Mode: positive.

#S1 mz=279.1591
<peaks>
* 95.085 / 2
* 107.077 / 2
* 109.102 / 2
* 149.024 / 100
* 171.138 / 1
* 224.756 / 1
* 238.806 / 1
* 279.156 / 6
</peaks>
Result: Tentatively Dibutyl phthalate, CCCCOC(=O)c1ccccc1C(=O)OCCCC or a related isomer (C16H22O4, [M+H]+). Class: Benzene and substituted derivatives. It comes off at 13.9 min.
Possible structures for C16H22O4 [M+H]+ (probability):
  Dibutyl phthalate, CCCCOC(=O)c1ccccc1C(=O)OCCCC, p=0.52
  Diisobutyl phthalate, CC(C)COC(=O)c1ccccc1C(=O)OCC(C)C, p=0.07
  MEHP, CCCCC(CC)COC(=O)c1ccccc1C(=O)O, p=0.05
  not listed, p=0.36
Annotated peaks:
  149.024 = C8H5O3+
  279.156 = C16H23O4+ precursor

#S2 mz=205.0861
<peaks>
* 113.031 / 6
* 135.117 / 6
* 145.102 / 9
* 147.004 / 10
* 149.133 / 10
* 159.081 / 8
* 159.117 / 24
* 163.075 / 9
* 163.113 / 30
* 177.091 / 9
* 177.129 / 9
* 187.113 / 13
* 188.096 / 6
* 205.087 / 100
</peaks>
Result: Best ion formula, uncertain: C12H13O3+. A better scan would help confirm this. It comes off at 12.6 min.

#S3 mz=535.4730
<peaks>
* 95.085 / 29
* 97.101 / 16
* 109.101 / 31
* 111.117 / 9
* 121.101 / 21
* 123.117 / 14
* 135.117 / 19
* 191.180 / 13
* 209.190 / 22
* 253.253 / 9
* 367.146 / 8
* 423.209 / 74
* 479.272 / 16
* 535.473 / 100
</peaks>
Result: Composition C34H63O4+; not identified further. Class: Glycerolipids. It comes off at 13.2 min.
Annotated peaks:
  95.085 = C7H11+
  97.101 = C7H13+
  109.101 = C8H13+
  111.117 = C8H15+
  121.101 = C9H13+
  123.117 = C9H15+
  135.117 = C10H15+
  191.180 = C14H23+
  209.190 = C14H25O+
  253.253 = C17H33O+
  535.473 = C34H63O4+ precursor

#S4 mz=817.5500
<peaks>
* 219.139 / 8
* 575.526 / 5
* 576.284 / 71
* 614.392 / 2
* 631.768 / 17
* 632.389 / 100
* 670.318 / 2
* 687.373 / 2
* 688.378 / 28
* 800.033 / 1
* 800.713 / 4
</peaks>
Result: Best ion formula, uncertain: C48H73N4O7+. A better scan would help confirm this. It comes off at 12.1 min.
Annotated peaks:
  219.139 = C14H19O2+

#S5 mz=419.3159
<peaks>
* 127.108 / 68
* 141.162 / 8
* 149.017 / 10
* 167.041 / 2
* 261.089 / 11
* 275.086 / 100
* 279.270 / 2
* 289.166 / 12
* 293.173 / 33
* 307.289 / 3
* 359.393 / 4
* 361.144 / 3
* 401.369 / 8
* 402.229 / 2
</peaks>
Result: Best ion formula, uncertain: C26H43O4+. A better scan would help confirm this. Some main peaks are unassigned, so the spectrum may be mixed. It comes off at 13.5 min.

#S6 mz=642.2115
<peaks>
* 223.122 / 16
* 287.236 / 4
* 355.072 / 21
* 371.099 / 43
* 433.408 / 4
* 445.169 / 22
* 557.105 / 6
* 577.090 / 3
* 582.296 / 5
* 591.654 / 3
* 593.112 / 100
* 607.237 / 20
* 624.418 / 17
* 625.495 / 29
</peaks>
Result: Likely siloxane background ion. A better scan would help confirm this. It comes off at 13.1 min.

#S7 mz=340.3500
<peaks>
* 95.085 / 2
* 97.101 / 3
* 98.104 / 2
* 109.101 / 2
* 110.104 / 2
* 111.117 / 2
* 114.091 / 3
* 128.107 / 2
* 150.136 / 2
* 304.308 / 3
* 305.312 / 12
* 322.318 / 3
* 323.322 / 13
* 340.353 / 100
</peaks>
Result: Losses from the precursor: NH3 to 323.322, H2O + NH3 to 305.312. Low-mass fragments fit 111.117 C8H15+, 109.101 C8H13+, 97.101 C7H13+, 95.085 C7H11+. Formula: undetermined. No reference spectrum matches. It comes off at 13.7 min.

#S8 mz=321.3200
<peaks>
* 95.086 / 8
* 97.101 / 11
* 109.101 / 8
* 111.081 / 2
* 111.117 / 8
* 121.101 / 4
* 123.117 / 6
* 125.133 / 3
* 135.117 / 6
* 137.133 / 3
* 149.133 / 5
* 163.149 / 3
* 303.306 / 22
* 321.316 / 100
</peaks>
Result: Low-mass fragments fit 121.101 C9H13+, 111.117 C8H15+, 109.101 C8H13+, 97.101 C7H13+, 95.086 C7H11+. Formula: undetermined. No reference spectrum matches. It comes off at 13.7 min.

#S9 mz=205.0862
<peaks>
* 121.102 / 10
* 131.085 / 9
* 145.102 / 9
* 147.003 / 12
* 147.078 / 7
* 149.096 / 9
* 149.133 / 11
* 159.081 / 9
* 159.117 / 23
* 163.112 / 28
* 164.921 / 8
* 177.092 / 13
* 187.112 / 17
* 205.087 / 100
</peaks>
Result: Best ion formula, uncertain: C12H13O3+. A better scan would help confirm this. It comes off at 13.2 min.

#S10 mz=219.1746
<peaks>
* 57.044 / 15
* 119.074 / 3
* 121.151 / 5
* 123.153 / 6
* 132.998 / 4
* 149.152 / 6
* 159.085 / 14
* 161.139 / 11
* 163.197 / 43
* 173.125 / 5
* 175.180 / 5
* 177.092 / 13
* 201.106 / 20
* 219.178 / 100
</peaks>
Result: Formula: undetermined. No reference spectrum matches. It comes off at 12.5 min.

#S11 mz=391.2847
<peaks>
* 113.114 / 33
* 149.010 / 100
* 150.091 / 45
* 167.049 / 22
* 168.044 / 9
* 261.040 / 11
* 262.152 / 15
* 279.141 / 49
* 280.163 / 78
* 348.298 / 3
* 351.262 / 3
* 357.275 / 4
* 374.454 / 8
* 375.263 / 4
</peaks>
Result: Composition C24H39O4+; not identified further. A better scan would help confirm this. Some main peaks are unassigned, so the spectrum may be mixed. It comes off at 12.1 min.

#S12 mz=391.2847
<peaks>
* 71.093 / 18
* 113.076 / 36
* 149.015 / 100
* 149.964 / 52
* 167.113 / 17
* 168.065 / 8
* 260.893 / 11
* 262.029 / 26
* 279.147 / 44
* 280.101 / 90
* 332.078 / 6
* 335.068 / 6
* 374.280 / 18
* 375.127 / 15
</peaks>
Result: Best ion formula, uncertain: C24H39O4+. A better scan would help confirm this. Some main peaks are unassigned, so the spectrum may be mixed. It comes off at 12.5 min.

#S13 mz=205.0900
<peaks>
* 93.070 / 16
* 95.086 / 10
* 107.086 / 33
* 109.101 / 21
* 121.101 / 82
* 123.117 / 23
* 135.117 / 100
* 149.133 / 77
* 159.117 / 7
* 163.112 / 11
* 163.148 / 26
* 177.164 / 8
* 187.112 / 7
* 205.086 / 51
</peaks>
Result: Low-mass fragments fit 123.117 C9H15+, 109.101 C8H13+, 95.086 C7H11+. Formula: undetermined. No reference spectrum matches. It comes off at 13.8 min.

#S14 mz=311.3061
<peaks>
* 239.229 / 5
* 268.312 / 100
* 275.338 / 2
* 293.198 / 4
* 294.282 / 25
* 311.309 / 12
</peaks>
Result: Composition C19H39N2O+; not identified further. A better scan would help confirm this. Some main peaks are unassigned, so the spectrum may be mixed. It comes off at 11.9 min.

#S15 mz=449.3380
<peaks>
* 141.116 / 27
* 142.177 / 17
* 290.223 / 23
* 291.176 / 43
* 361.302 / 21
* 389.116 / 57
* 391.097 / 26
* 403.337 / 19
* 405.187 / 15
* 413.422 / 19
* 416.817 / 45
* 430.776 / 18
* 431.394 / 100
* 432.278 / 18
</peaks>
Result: Best ion formula, uncertain: C26H45N2O4+. A better scan would help confirm this. It comes off at 12.3 min.

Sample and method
Acquired on: LTQ Velos ETD
Sample: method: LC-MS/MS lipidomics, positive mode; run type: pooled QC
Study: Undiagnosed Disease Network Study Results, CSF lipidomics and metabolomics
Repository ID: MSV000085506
